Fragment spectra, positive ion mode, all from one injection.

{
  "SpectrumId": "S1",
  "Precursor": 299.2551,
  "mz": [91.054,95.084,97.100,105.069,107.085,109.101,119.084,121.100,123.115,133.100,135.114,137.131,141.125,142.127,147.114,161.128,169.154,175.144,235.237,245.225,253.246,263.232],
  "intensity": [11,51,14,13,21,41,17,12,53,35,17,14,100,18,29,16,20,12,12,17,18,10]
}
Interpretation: Ion formula C18H35O3+; adduct and structure open. Retention 642 s.
Annotated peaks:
  m/z 91.054 C7H7+
  m/z 95.084 C7H11+
  m/z 97.100 C7H13+
  m/z 105.069 C8H9+ (C10H26O3 lost)
  m/z 107.085 C8H11+ (C10H24O3 lost)
  m/z 109.101 C8H13+ (C10H22O3 lost)
  m/z 119.084 C9H11+ (C9H24O3 lost)
  m/z 121.100 C9H13+ (C9H22O3 lost)
  m/z 123.115 C9H15+ (C9H20O3 lost)
  m/z 133.100 C10H13+ (C8H22O3 lost)
  m/z 245.225 C18H29+ (3 H2O lost)

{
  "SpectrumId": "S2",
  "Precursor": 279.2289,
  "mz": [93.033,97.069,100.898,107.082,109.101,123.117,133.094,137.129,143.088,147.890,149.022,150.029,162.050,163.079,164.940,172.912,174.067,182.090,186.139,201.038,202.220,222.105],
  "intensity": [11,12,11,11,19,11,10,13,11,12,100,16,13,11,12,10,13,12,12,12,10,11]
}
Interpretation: Ion formula C18H31O2+; adduct and structure open. This scan alone may not settle the call. Much of the strong signal is not assigned to this ion. Retention 675 s.

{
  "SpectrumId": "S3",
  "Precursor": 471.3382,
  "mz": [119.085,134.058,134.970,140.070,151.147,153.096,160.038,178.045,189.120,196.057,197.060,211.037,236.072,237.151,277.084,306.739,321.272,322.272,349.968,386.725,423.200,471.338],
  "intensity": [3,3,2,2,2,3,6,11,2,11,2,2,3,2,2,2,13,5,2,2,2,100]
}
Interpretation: Not annotated. Retention 655 s.

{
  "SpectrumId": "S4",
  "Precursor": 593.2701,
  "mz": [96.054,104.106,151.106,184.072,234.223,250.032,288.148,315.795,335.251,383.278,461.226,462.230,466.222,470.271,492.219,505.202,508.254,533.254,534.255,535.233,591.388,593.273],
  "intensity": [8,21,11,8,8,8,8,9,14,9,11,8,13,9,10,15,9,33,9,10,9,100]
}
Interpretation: Tentative composition C32H42NaO9+. This scan alone may not settle the call. Retention 742 s.

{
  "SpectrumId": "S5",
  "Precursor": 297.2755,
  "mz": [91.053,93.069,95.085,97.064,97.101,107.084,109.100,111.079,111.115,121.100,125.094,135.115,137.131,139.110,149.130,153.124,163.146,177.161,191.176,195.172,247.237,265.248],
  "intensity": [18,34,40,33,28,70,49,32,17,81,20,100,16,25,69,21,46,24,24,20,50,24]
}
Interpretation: Ion formula C19H37O2+; adduct and structure open. Much of the strong signal is not assigned to this ion. Retention 721 s.

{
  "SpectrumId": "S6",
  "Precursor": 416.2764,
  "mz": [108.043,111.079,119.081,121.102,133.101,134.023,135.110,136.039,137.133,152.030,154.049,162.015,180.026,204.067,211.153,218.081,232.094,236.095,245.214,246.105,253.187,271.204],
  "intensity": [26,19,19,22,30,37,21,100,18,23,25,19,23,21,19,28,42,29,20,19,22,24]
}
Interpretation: Likely formula C25H37NO4 ([M+H]+, ion C25H38NO4+). This scan alone may not settle the call. Retention 708 s.
Annotated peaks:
  m/z 108.043 C6H6NO+
  m/z 121.102 C9H13+
  m/z 133.101 C10H13+
  m/z 134.023 C7H4NO2+
  m/z 136.039 C7H6NO2+
  m/z 137.133 C10H17+
  m/z 154.049 C7H8NO3+
  m/z 204.067 C11H10NO3+
  m/z 218.081 C12H12NO3+ (C13H26O lost)
  m/z 232.094 C13H14NO3+ (C12H24O lost)
  m/z 271.204 C19H27O+ (C6H11NO3 lost)

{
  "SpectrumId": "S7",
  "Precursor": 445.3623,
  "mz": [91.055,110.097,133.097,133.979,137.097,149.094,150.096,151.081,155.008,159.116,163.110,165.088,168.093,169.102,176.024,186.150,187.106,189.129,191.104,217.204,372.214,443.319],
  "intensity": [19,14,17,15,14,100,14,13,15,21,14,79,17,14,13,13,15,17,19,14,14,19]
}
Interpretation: Fragments with one fitting formula: 169.102 C13H13+, 159.116 C12H15+, 110.097 C7H12N+. Retention 734 s.

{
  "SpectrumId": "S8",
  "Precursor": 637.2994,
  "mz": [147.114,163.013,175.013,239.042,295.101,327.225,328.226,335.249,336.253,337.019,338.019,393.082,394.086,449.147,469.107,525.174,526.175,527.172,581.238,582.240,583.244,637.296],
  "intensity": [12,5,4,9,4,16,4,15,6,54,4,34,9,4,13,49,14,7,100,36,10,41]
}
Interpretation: Tentative composition C33H51O8P2+. Retention 737 s.
Structure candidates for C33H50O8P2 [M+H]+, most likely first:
  0.47 CC(C)(C)c1ccc(OP2(=O)OCC3(CO2)COP(=O)(Oc2ccc(C(C)(C)C)cc2C(C)(C)C)OC3)c(C(C)(C)C)c1
  0.53 other
Annotated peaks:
  m/z 239.042 C4H17O7P2+
  m/z 393.082 C15H23O8P2+
  m/z 525.174 C25H35O8P2+ (C8H16 lost)
  m/z 581.238 C29H43O8P2+ (C4H8 lost)

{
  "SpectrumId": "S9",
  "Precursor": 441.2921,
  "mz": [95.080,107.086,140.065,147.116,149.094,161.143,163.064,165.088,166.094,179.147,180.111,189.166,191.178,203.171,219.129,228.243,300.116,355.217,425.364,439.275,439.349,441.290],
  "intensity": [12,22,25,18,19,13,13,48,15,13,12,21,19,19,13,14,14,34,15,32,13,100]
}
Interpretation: Fragments with one fitting formula: 147.116 C11H15+, 107.086 C8H11+. Retention 650 s.

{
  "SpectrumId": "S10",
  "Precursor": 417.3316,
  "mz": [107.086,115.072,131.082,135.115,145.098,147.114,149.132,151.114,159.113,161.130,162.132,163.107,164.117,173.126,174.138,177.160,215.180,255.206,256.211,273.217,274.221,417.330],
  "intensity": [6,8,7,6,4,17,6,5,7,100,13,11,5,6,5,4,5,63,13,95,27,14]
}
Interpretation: Fragments with one fitting formula: 163.107 C6H15N2O3+, 149.132 C11H17+, 107.086 C8H11+. Retention 732 s.

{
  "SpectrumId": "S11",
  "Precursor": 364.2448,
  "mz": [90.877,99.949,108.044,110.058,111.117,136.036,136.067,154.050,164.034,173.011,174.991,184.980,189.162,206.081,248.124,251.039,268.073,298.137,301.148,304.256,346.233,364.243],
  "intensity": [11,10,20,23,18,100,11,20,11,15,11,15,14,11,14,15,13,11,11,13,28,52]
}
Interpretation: Mass differences fit H2O to 346.233. Fragments with one fitting formula: 111.117 C8H15+. Candidate ion formulas, none certain: C19H35NNaO4+ 0.12. Retention 674 s.

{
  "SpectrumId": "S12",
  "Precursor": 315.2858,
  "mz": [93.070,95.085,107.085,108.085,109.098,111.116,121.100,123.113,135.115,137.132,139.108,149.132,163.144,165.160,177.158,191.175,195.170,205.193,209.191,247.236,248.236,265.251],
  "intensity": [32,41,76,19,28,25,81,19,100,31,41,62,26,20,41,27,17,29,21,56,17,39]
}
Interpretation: Likely formula C19H38O3 ([M+H]+, ion C19H39O3+). Much of the strong signal is not assigned to this ion. Retention 722 s.

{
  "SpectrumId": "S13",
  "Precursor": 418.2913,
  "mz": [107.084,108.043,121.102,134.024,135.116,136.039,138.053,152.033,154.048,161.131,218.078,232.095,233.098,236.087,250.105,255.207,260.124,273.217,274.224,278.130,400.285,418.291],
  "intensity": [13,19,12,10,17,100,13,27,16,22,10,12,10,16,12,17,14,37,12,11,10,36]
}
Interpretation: Tentative composition C25H40NO4+. This scan alone may not settle the call. Retention 749 s.
Annotated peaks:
  m/z 108.043 C6H6NO+
  m/z 121.102 C9H13+
  m/z 134.024 C7H4NO2+
  m/z 135.116 C10H15+
  m/z 136.039 C7H6NO2+
  m/z 152.033 C7H6NO3+
  m/z 232.095 C13H14NO3+ (C12H26O lost)
  m/z 250.105 C13H16NO4+ (C12H24 lost)
  m/z 400.285 C25H38NO3+ (H2O lost)
  m/z 418.291 C25H40NO4+ precursor

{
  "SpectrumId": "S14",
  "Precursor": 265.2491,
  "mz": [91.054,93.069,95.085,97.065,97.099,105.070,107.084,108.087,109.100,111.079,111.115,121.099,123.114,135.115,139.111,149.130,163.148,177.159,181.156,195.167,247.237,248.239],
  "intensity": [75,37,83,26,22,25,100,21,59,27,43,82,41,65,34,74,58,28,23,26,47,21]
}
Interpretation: Tentative composition C16H34NaO+. This ion alone may not settle the call. Retention 622 s.

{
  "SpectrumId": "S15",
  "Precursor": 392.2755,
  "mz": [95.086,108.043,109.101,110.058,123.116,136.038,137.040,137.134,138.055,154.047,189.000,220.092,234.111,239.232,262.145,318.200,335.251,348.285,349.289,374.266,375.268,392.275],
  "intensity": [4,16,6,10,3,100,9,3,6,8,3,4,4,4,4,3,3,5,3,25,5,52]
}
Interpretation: [M+H]+ of C23H37NO4; probably 5-(hexadecanoylamino)-2-hydroxybenzoic acid, CCCCCCCCCCCCCCCC(=O)Nc1ccc(O)c(C(=O)O)c1 or a near isomer. Retention 739 s.
Structure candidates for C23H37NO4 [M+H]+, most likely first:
  0.73 5-(hexadecanoylamino)-2-hydroxybenzoic acid, CCCCCCCCCCCCCCCC(=O)Nc1ccc(O)c(C(=O)O)c1
  0.27 other
Annotated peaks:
  m/z 108.043 C6H6NO+
  m/z 109.101 C8H13+
  m/z 110.058 C6H8NO+
  m/z 136.038 C7H6NO2+
  m/z 138.055 C7H8NO2+
  m/z 234.111 C13H16NO3+ (C10H22O lost)
  m/z 262.145 C15H20NO3+ (C8H18O lost)
  m/z 374.266 C23H36NO3+ (H2O lost)
  m/z 392.275 C23H38NO4+ precursor

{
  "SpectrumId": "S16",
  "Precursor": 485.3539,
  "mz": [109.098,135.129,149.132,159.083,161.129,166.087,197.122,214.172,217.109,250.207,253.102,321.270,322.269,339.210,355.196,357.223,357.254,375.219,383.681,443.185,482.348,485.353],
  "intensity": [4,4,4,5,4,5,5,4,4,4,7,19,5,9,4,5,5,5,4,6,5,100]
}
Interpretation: Fragments with one fitting formula: 149.132 C11H17+. Retention 630 s.

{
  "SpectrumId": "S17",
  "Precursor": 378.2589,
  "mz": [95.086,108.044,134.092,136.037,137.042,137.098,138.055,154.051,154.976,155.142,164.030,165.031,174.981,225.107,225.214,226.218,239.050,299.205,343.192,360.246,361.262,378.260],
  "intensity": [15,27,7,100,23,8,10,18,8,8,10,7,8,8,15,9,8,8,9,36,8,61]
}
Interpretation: Mass differences fit H2O to 360.246. Fragments with one fitting formula: 95.086 C7H11+. Retention 708 s.

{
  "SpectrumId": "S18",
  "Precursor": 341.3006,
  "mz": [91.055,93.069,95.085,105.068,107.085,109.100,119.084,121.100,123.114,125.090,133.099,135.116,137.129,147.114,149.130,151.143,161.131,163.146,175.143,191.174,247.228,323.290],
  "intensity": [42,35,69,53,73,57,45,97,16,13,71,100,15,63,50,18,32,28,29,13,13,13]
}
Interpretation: Mass differences fit H2O to 323.290. Fragments with one fitting formula: 95.085 C7H11+. Retention 636 s.

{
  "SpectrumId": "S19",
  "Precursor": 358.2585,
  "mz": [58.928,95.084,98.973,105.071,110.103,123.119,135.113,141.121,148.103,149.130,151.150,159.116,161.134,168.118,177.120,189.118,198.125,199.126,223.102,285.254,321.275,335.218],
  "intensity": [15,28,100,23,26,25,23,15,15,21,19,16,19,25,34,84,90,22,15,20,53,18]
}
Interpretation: Fragments with one fitting formula: 105.071 C8H9+. Retention 656 s.

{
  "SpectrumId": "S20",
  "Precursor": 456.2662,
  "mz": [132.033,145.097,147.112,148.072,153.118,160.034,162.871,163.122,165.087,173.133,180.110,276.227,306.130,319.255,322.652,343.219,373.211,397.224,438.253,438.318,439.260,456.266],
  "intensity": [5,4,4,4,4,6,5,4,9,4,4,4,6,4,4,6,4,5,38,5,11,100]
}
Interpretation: Mass differences fit H2O to 438.253. Fragments with one fitting formula: 173.133 C13H17+, 147.112 C6H15N2O2+. Retention 647 s.

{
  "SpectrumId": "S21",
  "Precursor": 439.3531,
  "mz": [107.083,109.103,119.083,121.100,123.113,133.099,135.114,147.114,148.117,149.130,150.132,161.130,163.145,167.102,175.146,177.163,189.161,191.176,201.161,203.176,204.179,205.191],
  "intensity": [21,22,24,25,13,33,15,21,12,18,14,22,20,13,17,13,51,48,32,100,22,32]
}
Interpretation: Tentative composition C30H47O2+. This scan alone may not settle the call. Much of the strong signal is not assigned to this ion. Retention 693 s.

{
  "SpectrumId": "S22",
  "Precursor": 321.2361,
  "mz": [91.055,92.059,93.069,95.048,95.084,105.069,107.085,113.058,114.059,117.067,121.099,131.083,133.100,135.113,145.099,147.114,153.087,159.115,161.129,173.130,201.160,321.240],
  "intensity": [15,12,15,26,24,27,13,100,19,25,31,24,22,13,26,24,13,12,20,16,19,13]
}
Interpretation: Fragments with one fitting formula: 107.085 C8H11+, 105.069 C8H9+, 93.069 C7H9+, 91.055 C7H7+. Retention 633 s.

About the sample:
The study covers: Homo sapiens, Rattus norvegicus
Acquired on: maXis
Preparation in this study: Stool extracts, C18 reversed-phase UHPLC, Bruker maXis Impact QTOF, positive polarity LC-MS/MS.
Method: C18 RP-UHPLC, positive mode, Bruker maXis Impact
Material: stool
Data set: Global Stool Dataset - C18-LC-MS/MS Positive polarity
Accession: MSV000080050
